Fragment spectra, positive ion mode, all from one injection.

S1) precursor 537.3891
strong (>30%): 148.0039 84.0809 [C5H10N+] 537.3905 [C30H53N2O6+ (precursor)] 129.1021 130.0863 [C6H12NO2+] 86.0965 [C5H12N+]
medium (5-30%): 147.1126 [C6H15N2O2+] 70.0654 [C4H8N+] 483.3578 [C30H47N2O3+] 501.3676 [C30H49N2O4+] 337.2518 72.0810 [C4H10N+] 319.2430 120.0809 [C8H10N+] 519.3803 [C30H51N2O5+] 209.1326 [C16H17+] 227.1433 [C16H19O+] 128.0705 [C6H10NO2+]
weak (<5%): 110.0713 520.2476 84.0444 [C4H6NO+] 502.2567 411.2516 161.1324 213.1626 394.2453 519.2605 255.1741
Identity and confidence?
[M+H]+ of C30H52N2O6; probably Lys-CA, CC(CCC(=O)NC(CCCCN)C(=O)O)C1CCC2C3C(O)CC4CC(O)CCC4(C)C3CC(O)C12C or a near isomer. Class: Steroids and steroid derivatives. Confidence 0.81. Retention 239 s.
Structure candidates for C30H52N2O6 [M+H]+, most likely first: Lys-CA, CC(CCC(=O)NC(CCCCN)C(=O)O)C1CCC2C3C(O)CC4CC(O)CCC4(C)C3CC(O)C12C (31%); none of these (69%)

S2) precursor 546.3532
strong (>30%): 156.0769 [C6H10N3O2+] 110.0713 [C5H8N3+] 86.0966 [C5H12N+] 70.0655 [C4H8N+] 546.3540 [C30H48N3O6+ (precursor)] 72.0810 [C4H10N+]
medium (5-30%): 129.1023 84.0810 [C5H10N+] 84.0446 [C4H6NO+] 120.0808 [C8H10N+] 102.0550 [C4H8NO2+] 528.3439 [C30H46N3O5+] 56.0499 [C3H6N+] 510.3326 [C30H44N3O4+] 74.0601 [C3H8NO+]
weak (<5%): 87.0993 136.0753 201.1243 77.0179 60.0450 239.0340 140.0258
Identity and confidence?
[M+H]+ of C30H47N3O6; best candidate, uncertain: His-CA, CC(CCC(=O)NC(Cc1cnc[nH]1)C(=O)O)C1CCC2C3C(O)CC4CC(O)CCC4(C)C3CC(O)C12C. Class: Steroids and steroid derivatives. Confidence 0.51. Retention 238 s.
Structure candidates for C30H47N3O6 [M+H]+, most likely first: His-CA, CC(CCC(=O)NC(Cc1cnc[nH]1)C(=O)O)C1CCC2C3C(O)CC4CC(O)CCC4(C)C3CC(O)C12C (51%); His-bMCA, CC(CCC(=O)NC(Cc1cnc[nH]1)C(=O)O)C1CCC2C3C(O)C(O)C4CC(O)CCC4(C)C3CCC12C (in silico) (5%); none of these (44%)

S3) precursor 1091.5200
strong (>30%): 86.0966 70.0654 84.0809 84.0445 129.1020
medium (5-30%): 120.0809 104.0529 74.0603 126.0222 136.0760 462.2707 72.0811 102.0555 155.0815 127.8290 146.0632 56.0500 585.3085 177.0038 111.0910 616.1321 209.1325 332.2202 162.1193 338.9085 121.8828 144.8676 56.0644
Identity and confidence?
Fragments with one fitting formula: 155.0815 C7H11N2O2+, 136.0760 C8H10NO+, 120.0809 C8H10N+, 102.0555 C4H8NO2+, 86.0966 C5H12N+, 84.0809 C5H10N+, 84.0445 C4H6NO+, 74.0603 C3H8NO+, 72.0811 C4H10N+, 70.0654 C4H8N+, 56.0500 C3H6N+. Formula: undetermined. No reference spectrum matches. Retention 251 s.

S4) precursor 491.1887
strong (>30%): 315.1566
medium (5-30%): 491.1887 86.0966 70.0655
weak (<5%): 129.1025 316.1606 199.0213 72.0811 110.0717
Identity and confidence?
Precursor loses C6H8O6 to 315.1566. Fragments with one fitting formula: 86.0966 C5H12N+, 70.0655 C4H8N+. Formula: undetermined. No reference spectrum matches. Retention 246 s.

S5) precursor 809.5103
strong (>30%): 86.0965 [C5H12N+] 70.0654 [C4H8N+] 72.0811 [C4H10N+] 120.0807 [C8H10N+] 84.0808 [C5H10N+]
medium (5-30%): 129.1022 84.0445 [C4H6NO+] 110.0713 [C5H8N3+] 183.1492 [C10H19N2O+] 102.0552 [C4H8NO2+] 136.0756 [C8H10NO+] 159.0921 [C10H11N2+] 201.1231 [C9H17N2O3+] 211.1451 [C11H19N2O2+] 101.0711 [C4H9N2O+]
weak (<5%): 87.0558 [C3H7N2O+] 87.1000 173.1284 [C8H17N2O2+] 74.0602 [C3H8NO+] 801.5842 187.1428 229.1549 [C11H21N2O3+] 707.9485 56.0499 104.0526 130.0501 121.0836 338.1109
What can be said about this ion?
Likely formula C39H68N8O10 ([M+H]+, ion C39H69N8O10+). This scan alone may not settle the call. Confidence 0.79. Retention 238 s.

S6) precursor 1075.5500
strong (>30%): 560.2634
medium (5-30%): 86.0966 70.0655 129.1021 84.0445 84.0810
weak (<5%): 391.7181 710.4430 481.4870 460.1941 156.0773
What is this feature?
Fragments with one fitting formula: 86.0966 C5H12N+, 84.0810 C5H10N+, 84.0445 C4H6NO+, 70.0655 C4H8N+. Formula: undetermined. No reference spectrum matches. Retention 250 s.

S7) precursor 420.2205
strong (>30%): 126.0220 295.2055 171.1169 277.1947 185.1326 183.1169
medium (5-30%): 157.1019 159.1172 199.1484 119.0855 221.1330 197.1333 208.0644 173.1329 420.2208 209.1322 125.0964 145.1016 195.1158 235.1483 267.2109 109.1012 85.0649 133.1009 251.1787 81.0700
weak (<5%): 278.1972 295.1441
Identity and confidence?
Ranked ion formulas (unconfirmed): C23H34NO4S+, score 0.84. The first would be C23H33NO4S as [M+H]+. Assuming C23H34NO4S+: fragment formulas: 295.2055 C21H27O+, 277.1947 C21H25+, 267.2109 C20H27+, 251.1787 C19H23+, 235.1483 C18H19+, 221.1330 C17H17+, 209.1322 C16H17+, 208.0644 C7H14NO4S+, 199.1484 C15H19+, 197.1333 C15H17+, 185.1326 C14H17+, 183.1169 C14H15+, 173.1329 C13H17+, 171.1169 C13H15+, 159.1172 C12H15+, 157.1019 C12H13+, 145.1016 C11H13+, 133.1009 C10H13+, 126.0220 C2H8NO3S+, 125.0964 C8H13O+, 119.0855 C9H11+, 109.1012 C8H13+, 85.0649 C5H9O+, 81.0700 C6H9+. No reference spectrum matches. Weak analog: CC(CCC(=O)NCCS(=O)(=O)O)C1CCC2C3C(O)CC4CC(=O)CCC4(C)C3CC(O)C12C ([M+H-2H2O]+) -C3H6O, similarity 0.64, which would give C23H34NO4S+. Retention 250 s.

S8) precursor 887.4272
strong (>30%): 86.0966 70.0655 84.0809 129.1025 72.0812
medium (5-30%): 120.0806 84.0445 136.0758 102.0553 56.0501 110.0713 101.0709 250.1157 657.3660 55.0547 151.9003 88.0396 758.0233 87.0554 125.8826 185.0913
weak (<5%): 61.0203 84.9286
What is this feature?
Fragments with one fitting formula: 136.0758 C8H10NO+, 120.0806 C8H10N+, 110.0713 C5H8N3+, 102.0553 C4H8NO2+, 101.0709 C4H9N2O+, 88.0396 C3H6NO2+, 87.0554 C3H7N2O+, 86.0966 C5H12N+, 84.0809 C5H10N+, 84.0445 C4H6NO+, 72.0812 C4H10N+, 70.0655 C4H8N+, 56.0501 C3H6N+, 55.0547 C4H7+. Formula: undetermined. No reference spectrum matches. Retention 254 s.

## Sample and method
Species: Mus musculus
Mass spectrometer: Q Exactive
Preparation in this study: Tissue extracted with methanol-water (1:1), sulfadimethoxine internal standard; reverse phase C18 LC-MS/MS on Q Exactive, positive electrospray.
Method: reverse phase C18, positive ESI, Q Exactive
Extract: methanol-water (1:1)
Dataset: ABX 3D Mouse Plates 1-16
Tags: 3DMouse
MassIVE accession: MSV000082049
